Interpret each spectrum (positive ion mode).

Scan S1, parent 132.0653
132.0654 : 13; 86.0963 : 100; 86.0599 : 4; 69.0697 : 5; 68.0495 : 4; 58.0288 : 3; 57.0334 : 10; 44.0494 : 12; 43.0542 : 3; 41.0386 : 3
The ion is C5H10NO3+. Much of the strong signal is not assigned to this ion. The spectrum may be mixed. Retention time: 780 s. Energy setting: 50.

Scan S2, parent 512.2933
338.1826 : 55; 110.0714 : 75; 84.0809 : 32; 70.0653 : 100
Tentative composition C21H38N9O6+. This scan alone may not settle the call. Confidence 0.73. Retention time: 780 s. Energy setting: 50.
Peak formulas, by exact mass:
- 338.1826: C15H24N5O4+
- 110.0714: C5H8N3+
- 84.0809: C5H10N+
- 70.0653: C4H8N+

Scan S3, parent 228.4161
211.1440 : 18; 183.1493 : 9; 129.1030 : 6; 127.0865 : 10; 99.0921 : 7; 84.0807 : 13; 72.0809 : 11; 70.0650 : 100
No confident formula. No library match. Retention time: 780 s. Energy setting: 50.

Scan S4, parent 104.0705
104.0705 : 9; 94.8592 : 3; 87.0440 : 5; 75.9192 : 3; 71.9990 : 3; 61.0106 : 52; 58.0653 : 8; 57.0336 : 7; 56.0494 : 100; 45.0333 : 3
Likely formula C4H9NO2 ([M+H]+, ion C4H10NO2+). Confidence 0.86. Retention time: 781 s. Energy setting: 50.
Candidates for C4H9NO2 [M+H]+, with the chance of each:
- 0.11 (3-aminooxetan-3-yl)methanol, NC1(CO)COC1
- 0.89 not listed
Peak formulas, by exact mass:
- 104.0705: C4H10NO2+ (precursor)
- 87.0440: C4H7O2+ (NH3 lost)
- 58.0653: C3H8N+ (CH2O2 lost)
- 57.0336: C3H5O+ (CH5NO lost)
- 56.0494: C3H6N+ (CH4O2 lost)

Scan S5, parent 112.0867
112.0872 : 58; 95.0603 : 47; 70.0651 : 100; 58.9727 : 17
Likely formula C5H9N3 ([M+H]+, ion C5H10N3+). Confidence 0.83. Retention time: 781 s. Energy setting: 50.
Peak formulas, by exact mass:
- 112.0872: C5H10N3+ (precursor)
- 95.0603: C5H7N2+ (NH3 lost)
- 70.0651: C4H8N+ (CH2N2 lost)

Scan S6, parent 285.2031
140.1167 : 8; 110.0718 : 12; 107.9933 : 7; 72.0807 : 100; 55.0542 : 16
Fragments with one fitting formula: 72.0807 C4H10N+, 55.0542 C4H7+. No confident formula. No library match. The spectrum may be mixed. Retention time: 781 s. Energy setting: 50.

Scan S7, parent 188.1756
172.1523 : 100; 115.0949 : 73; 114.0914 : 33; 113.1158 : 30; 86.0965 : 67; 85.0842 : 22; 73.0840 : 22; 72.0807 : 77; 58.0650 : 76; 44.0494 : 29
Likely formula C9H21N3O ([M+H]+, ion C9H22N3O+). Confidence 0.78. Retention time: 781 s. Energy setting: 50.
Candidates, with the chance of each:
- 0.28 N8-Acetylspermidine, CC(=O)NCCCCNCCCN as [M+H]+
- 0.04 N1-Acetylspermidine, CC(=O)NCCCNCCCCN as [M+H]+
- 0.03 N-(4-aminobutyl)-3-methylbut-2-enamide, CC(C)=CC(=O)NCCCCN as [M+NH4]+
- 0.65 not listed
Peak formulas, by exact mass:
- 114.0914: C6H12NO+ (C3H10N2 lost)
- 86.0965: C5H12N+
- 72.0807: C4H10N+
- 58.0650: C3H8N+
- 44.0494: C2H6N+

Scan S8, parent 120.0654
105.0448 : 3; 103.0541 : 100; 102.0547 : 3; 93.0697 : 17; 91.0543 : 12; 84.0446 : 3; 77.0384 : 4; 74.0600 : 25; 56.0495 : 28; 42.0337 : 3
The ion is C4H10NO3+. Retention time: 782 s. Energy setting: 50.

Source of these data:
Organism or sample type: Escherichia coli
Mass spectrometer: Thermo Orbitrap Exploris 240
Time: 2 h
Strain: clinical isolate
Material: culture supernatant
Dose: 4x MIC
Dataset: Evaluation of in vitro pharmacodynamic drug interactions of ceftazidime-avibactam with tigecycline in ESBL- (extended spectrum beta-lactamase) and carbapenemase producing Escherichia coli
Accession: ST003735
